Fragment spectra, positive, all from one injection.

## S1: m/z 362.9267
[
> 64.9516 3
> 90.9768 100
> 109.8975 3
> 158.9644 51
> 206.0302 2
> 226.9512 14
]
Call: Reads as salt cluster ion (C5H5O10Na6+). Estimated probability 0.94. RT 0.3 min.

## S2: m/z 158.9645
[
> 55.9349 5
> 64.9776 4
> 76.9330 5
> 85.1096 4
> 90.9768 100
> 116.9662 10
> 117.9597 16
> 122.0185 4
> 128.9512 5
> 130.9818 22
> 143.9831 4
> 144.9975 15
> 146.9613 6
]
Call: Likely inorganic or metal-containing ion. Estimated probability 0.80. RT 0.3 min.

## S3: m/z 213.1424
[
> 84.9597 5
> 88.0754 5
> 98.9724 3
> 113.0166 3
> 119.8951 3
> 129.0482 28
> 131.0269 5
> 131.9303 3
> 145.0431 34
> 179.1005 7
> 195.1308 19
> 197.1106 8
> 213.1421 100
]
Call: Losses from the precursor: H2O to 195.1308. RT 2.3 min.

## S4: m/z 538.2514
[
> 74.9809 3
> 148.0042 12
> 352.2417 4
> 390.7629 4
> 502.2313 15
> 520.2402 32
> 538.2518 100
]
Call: Ion formula probably C30H34F2N3O4+. This scan alone may not settle the call. Estimated probability 0.77. RT 2.6 min.
Peak formulas, by exact mass: 538.2518: C30H34F2N3O4+ precursor; 520.2402: C30H32F2N3O3+; 502.2313: C30H30F2N3O2+; 148.0042: C4H3FNO4+
Candidates for C30H33F2N3O4 [M+H]+, with the chance of each: Cc1cccc(C(F)F)c1Oc1ccc(C(C)(C)O)cc1-c1cn(C)c(=O)c2[nH]c(C(=O)NC(C)(C)C)cc12 12%; CC(C)(O)c1ccc(CN2CCC(c3ccc4ncc(C5CCC(=O)NC5=O)cc4c3F)C(C)(O)C2)cc1F 4%; Cc1cc(F)cc(C)c1Oc1ccc(C(C)(O)CF)cc1-c1cn(C)c(=O)c2[nH]c(C(=O)NC(C)(C)C)cc12 3%; other 81%

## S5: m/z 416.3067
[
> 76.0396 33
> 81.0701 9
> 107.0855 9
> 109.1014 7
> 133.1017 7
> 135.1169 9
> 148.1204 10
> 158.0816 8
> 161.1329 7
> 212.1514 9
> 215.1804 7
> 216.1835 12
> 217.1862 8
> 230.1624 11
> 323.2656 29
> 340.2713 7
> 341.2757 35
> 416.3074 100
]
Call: Losses from the precursor: C2H5NO2 to 341.2757. By mass alone: 161.1329 C12H17+, 158.0816 C7H12NO3+, 135.1169 C10H15+, 133.1017 C10H13+, 109.1014 C8H13+, 107.0855 C8H11+, 81.0701 C6H9+, 76.0396 C2H6NO2+. RT 3.9 min.

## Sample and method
MS platform: Q Exactive
Study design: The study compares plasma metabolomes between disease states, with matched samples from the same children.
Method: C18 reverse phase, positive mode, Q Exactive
Extract: methanol-water 1:1
Run type: standard
Material: standard mix of compounds
Title: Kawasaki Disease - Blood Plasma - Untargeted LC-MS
